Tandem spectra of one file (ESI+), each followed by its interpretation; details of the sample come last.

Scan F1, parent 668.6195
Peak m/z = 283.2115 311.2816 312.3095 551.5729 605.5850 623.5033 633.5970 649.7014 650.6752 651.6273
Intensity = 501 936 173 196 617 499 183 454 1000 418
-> Tentative composition C41H82NO5+. This scan alone may not settle the call. RT = 3757 s

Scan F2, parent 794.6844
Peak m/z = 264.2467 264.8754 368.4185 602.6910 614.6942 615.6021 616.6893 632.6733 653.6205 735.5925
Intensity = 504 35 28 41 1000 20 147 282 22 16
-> Composition C48H92NO7+; not identified further. This scan alone may not settle the call. RT = 3760 s

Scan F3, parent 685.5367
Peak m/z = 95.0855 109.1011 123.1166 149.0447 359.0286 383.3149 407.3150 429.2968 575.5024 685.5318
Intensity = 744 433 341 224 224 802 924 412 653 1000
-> Small ions: 123.1166 C9H15+, 109.1011 C8H13+, 95.0855 C7H11+. RT = 3761 s

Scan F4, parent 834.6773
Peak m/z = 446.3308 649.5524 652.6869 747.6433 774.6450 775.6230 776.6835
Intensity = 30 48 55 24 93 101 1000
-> Tentatively the lipid HexCer 42:1;O2 (C48H93NO8, [M+Na]+). This ion alone may not settle the call. (p = 0.70). RT = 3765 s

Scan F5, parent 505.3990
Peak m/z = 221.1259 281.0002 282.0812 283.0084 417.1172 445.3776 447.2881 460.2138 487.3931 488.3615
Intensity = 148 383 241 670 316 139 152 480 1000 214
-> Reads as siloxane background ion. This scan alone may not settle the call. (p = 0.93). RT = 3765 s

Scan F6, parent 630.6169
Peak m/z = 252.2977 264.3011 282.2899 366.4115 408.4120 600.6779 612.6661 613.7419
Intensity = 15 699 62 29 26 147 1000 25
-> Composition C42H80NO2+; not identified further. This scan alone may not settle the call. Some main peaks are unassigned, so the spectrum may be mixed. RT = 3768 s

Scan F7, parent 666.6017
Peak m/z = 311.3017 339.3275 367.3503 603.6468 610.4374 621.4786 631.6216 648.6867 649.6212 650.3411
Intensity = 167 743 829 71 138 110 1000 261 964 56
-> Tentative composition C41H80NO5+. Some main peaks are unassigned, so the spectrum may be mixed. RT = 3769 s

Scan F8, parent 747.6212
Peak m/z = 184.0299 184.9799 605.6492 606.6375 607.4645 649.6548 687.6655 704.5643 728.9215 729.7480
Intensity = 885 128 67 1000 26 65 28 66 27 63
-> Tentative composition C45H83N2O6+. This ion alone may not settle the call. RT = 3770 s

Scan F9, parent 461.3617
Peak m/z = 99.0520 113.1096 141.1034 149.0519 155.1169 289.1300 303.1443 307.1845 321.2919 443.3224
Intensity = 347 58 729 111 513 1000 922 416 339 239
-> Composition C29H49O4+; not identified further. This scan alone may not settle the call. Some main peaks are unassigned, so the spectrum may be mixed. RT = 3771 s

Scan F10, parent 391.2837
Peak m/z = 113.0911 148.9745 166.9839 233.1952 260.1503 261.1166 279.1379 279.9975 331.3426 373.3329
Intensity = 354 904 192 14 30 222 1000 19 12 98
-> Tentative composition C24H39O4+. This scan alone may not settle the call. Some main peaks are unassigned, so the spectrum may be mixed. RT = 3771 s

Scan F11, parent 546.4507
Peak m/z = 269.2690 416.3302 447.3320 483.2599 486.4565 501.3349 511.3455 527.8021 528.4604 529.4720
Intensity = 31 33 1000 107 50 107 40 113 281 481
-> Tentative composition C34H60NO4+. This scan alone may not settle the call. RT = 3795 s

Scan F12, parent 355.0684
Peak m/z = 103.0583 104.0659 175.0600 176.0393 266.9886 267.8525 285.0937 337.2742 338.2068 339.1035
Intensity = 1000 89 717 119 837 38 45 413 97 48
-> Reads as siloxane background ion. This scan alone may not settle the call. (p = 0.93). RT = 3810 s

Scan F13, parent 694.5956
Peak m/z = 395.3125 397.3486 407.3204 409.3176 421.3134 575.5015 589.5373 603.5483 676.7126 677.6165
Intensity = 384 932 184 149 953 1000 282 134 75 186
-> Tentative composition C42H80NO6+. RT = 3818 s

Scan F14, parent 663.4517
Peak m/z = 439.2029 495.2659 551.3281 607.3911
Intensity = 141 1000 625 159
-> Mass differences fit C4H8 to 607.3911. Likely Tris(2,4-di-tert-butylphenyl)phosphate, CC(C)(C)c1ccc(OP(=O)(Oc2ccc(C(C)(C)C)cc2C(C)(C)C)Oc2ccc(C(C)(C)C)cc2C(C)(C)C)c(C(C)(C)C)c1 (C42H63O4P, [M+H]+). (p = 0.80). RT = 3822 s.
Candidates for C42H63O4P [M+H]+, with the chance of each: Tris(2,4-di-tert-butylphenyl)phosphate, CC(C)(C)c1ccc(OP(=O)(Oc2ccc(C(C)(C)C)cc2C(C)(C)C)Oc2ccc(C(C)(C)C)cc2C(C)(C)C)c(C(C)(C)C)c1 (0.80); tris(3,5-ditert-butylphenyl) phosphate, CC(C)(C)c1cc(OP(=O)(Oc2cc(C(C)(C)C)cc(C(C)(C)C)c2)Oc2cc(C(C)(C)C)cc(C(C)(C)C)c2)cc(C(C)(C)C)c1 (0.04); none of these (0.16)

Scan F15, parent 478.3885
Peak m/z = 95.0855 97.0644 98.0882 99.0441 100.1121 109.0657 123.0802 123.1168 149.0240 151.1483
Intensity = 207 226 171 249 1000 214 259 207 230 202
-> Tentative composition C29H52NO4+. (p = 0.56). RT = 3825 s

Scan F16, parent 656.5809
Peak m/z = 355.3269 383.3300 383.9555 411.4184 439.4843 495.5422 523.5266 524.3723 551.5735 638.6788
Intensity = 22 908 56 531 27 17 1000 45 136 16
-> Composition C39H78NO6+; not identified further. This scan alone may not settle the call. RT = 3829 s

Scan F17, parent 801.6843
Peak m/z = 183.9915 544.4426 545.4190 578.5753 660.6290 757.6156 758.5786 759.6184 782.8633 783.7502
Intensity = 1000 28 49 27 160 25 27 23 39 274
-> Tentatively the lipid SM 41:1;O2 (C46H93N2O6P, [M+H]+). This ion alone may not settle the call. (p = 0.61). RT = 3830 s

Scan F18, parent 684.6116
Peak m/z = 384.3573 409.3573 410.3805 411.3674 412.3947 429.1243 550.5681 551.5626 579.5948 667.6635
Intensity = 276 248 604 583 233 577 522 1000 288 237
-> Composition C41H82NO6+; not identified further. This scan alone may not settle the call. RT = 3841 s

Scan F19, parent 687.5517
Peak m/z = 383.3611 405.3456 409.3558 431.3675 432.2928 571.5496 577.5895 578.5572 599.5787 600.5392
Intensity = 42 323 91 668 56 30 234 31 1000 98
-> Composition C41H76NaO6+; not identified further. This scan alone may not settle the call. RT = 3852 s

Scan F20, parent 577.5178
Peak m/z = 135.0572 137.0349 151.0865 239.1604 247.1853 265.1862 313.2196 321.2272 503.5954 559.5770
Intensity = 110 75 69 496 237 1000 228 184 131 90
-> Composition C37H69O4+; not identified further. This scan alone may not settle the call. RT = 3852 s

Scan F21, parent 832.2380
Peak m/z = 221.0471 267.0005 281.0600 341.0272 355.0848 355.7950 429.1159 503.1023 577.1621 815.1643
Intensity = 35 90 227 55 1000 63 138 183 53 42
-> Reads as siloxane background ion. This scan alone may not settle the call. (p = 0.93). RT = 3860 s

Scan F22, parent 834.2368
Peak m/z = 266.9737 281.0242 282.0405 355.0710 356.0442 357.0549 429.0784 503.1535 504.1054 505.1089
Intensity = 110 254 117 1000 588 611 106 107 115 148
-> Reads as siloxane background ion. This scan alone may not settle the call. (p = 0.93). RT = 3860 s

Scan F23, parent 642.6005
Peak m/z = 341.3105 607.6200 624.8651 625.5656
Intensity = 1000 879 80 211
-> Composition C39H80NO5+; not identified further. RT = 3865 s

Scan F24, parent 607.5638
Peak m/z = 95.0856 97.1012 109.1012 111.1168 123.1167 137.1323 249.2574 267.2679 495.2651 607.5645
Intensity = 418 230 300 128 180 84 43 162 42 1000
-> Composition C39H75O4+; not identified further. Likely class: Glycerolipids. (p = 1.00). RT = 3865 s

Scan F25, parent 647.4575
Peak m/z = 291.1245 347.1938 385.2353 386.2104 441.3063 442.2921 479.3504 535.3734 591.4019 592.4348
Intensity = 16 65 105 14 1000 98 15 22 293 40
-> Composition C42H64O3P+; not identified further. This scan alone may not settle the call. RT = 3872 s

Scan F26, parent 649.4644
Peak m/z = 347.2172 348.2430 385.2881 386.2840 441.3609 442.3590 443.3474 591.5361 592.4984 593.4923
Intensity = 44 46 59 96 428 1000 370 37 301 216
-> Tentative composition C42H64O3P+. What was isolated is the M+2 isotope of that ion. RT = 3877 s

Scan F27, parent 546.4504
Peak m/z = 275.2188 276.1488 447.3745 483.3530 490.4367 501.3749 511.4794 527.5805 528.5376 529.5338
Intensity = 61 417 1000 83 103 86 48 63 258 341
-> Composition C34H60NO4+; not identified further. This scan alone may not settle the call. RT = 3884 s

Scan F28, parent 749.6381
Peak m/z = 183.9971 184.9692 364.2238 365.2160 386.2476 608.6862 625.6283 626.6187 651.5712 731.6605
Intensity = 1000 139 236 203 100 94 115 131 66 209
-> Tentative composition C45H85N2O6+. This ion alone may not settle the call. Some main peaks are unassigned, so the spectrum may be mixed. RT = 3885 s

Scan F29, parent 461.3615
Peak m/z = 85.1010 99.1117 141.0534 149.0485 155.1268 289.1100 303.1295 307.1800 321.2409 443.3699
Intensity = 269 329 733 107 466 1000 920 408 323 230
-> Composition C29H49O4+; not identified further. This scan alone may not settle the call. Some main peaks are unassigned, so the spectrum may be mixed. RT = 3886 s

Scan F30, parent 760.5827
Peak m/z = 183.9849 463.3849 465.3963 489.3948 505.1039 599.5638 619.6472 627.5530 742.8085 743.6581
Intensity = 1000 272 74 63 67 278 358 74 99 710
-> Tentative composition C42H83NO8P+. Some main peaks are unassigned, so the spectrum may be mixed. RT = 3891 s

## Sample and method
Species: Mus musculus
Mass spectrometer: LTQ Orbitrap Velos Pro
Method: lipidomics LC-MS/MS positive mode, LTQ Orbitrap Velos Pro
Time: 2 days
Material: lung
Project: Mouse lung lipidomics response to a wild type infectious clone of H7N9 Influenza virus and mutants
Tags: omics, lipidomics, H7N9
